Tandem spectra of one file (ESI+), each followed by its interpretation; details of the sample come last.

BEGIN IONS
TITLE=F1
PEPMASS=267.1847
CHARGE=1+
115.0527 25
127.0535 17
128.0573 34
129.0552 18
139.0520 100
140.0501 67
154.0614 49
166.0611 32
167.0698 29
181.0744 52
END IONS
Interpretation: Probably not a sample metabolite as such: calcium adduct ion, CaC14H29NO+. Estimated probability 0.55. Eluted at 100 s.

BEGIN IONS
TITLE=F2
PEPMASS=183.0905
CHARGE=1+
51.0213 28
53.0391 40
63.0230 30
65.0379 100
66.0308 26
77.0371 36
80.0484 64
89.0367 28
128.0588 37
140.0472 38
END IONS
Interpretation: Likely formula C12H10N2 ([M+H]+, ion C12H11N2+). This scan alone may not settle the call. Estimated probability 0.92. Eluted at 103 s.
Peak formulas, by exact mass: 51.0213 C4H3+; 53.0391 C4H5+; 63.0230 C5H3+; 65.0379 C5H5+; 77.0371 C6H5+; 80.0484 C5H6N+; 89.0367 C7H5+
Possible structures for C12H10N2 [M+H]+ (probability): 5,10-dihydrophenazine, c1ccc2c(c1)Nc1ccccc1N2 7%; 9H-carbazol-3-amine, Nc1ccc2[nH]c3ccccc3c2c1 5%; other 88%

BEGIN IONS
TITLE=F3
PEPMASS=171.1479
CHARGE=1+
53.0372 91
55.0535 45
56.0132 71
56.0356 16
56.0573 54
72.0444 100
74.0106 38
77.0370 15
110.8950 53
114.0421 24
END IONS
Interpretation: Likely formula C9H18N2O ([M+H]+, ion C9H19N2O+). This scan alone may not settle the call. Estimated probability 0.87. Eluted at 90 s.
Peak formulas, by exact mass: 53.0372 C4H5+; 55.0535 C4H7+; 56.0132 C2H2NO+; 72.0444 C3H6NO+; 77.0370 C6H5+

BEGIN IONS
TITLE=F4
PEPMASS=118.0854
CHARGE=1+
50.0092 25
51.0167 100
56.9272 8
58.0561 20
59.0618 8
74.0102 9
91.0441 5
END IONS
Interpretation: Composition C5H12NO2+; not identified further. This scan alone may not settle the call. Much of the strong signal is not assigned to this ion. Eluted at 91 s.

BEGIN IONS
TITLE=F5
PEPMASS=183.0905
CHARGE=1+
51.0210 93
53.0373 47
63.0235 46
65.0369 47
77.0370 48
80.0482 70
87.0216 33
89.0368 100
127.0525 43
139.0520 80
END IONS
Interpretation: Best ion formula, uncertain: C12H11N2+. Estimated probability 0.57. Eluted at 103 s.
Peak formulas, by exact mass: 53.0373 C4H5+; 63.0235 C5H3+; 65.0369 C5H5+; 77.0370 C6H5+; 80.0482 C5H6N+; 89.0368 C7H5+; 127.0525 C10H7+
Possible structures for C12H10N2 [M+H]+ (probability): 5,10-dihydrophenazine, c1ccc2c(c1)Nc1ccccc1N2 8%; C1=Cc2c(-c3ccccc3)n[nH]c2C1 (in silico) 5%; C1=Cc2[nH]nc(-c3ccccc3)c2C1 (in silico) 3%; other 84%

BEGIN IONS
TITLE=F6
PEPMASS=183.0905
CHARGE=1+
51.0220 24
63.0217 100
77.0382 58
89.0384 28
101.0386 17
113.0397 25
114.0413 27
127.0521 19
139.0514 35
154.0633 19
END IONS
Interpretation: Likely formula C12H10N2 ([M+H]+, ion C12H11N2+). This scan alone may not settle the call. Estimated probability 0.92. Eluted at 101 s.
Peak formulas, by exact mass: 51.0220 C4H3+; 63.0217 C5H3+; 77.0382 C6H5+; 89.0384 C7H5+; 101.0386 C8H5+; 113.0397 C9H5+; 154.0633 C11H8N+

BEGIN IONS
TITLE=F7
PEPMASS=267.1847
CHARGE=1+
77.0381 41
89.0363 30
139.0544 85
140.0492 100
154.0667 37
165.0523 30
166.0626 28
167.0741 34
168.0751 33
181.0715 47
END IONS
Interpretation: Probably not a sample metabolite as such: calcium adduct ion, CaC14H29NO+. Estimated probability 0.55. Eluted at 103 s.

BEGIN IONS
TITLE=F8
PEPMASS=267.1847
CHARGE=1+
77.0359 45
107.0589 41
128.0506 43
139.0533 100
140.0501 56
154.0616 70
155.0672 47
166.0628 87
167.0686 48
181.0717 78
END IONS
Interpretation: Composition C18H23N2+; not identified further. This scan alone may not settle the call. Much of the strong signal is not assigned to this ion. Eluted at 103 s.

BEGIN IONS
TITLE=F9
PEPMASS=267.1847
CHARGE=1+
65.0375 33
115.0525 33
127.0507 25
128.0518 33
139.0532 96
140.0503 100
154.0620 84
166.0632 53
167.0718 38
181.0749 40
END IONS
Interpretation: Probably not a sample metabolite as such: calcium adduct ion, CaC14H29NO+. Estimated probability 0.55. Eluted at 100 s.

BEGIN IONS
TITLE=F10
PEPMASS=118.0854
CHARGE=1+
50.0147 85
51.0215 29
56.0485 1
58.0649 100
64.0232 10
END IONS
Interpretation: Best ion formula, uncertain: C5H12NO2+. Estimated probability 0.56. Eluted at 99 s.
Peak formulas, by exact mass: 51.0215 C4H3+; 58.0649 C3H8N+

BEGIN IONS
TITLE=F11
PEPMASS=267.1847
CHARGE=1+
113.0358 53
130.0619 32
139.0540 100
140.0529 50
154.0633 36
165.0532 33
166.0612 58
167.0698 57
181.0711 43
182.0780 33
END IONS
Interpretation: Probably not a sample metabolite as such: calcium adduct ion, CaC14H29NO+. Estimated probability 0.55. Eluted at 102 s.

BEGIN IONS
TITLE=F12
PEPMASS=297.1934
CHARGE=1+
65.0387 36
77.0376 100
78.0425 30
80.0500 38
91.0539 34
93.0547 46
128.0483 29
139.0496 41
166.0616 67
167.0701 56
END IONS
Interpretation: Likely formula C19H24N2O ([M+H]+, ion C19H25N2O+). Much of the strong signal is not assigned to this ion. Eluted at 99 s.

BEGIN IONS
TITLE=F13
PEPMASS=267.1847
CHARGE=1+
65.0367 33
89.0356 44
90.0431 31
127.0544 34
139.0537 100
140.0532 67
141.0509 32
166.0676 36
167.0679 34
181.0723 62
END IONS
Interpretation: Probably not a sample metabolite as such: calcium adduct ion, CaC14H29NO+. Estimated probability 0.55. Eluted at 102 s.

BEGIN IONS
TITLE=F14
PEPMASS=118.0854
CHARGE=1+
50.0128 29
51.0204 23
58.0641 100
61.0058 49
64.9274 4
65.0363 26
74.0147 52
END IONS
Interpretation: Best ion formula, uncertain: C5H12NO2+. This scan alone may not settle the call. Eluted at 93 s.

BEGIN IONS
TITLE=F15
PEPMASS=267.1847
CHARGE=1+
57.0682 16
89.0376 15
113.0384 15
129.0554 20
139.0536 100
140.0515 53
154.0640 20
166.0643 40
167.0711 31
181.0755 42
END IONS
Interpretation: Probably not a sample metabolite as such: calcium adduct ion, CaC14H29NO+. Estimated probability 0.55. Eluted at 101 s.

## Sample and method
Organism or sample type: Antarctic bacteria
Instrument: Agilent QTOF
This injection: medium: ES
Study: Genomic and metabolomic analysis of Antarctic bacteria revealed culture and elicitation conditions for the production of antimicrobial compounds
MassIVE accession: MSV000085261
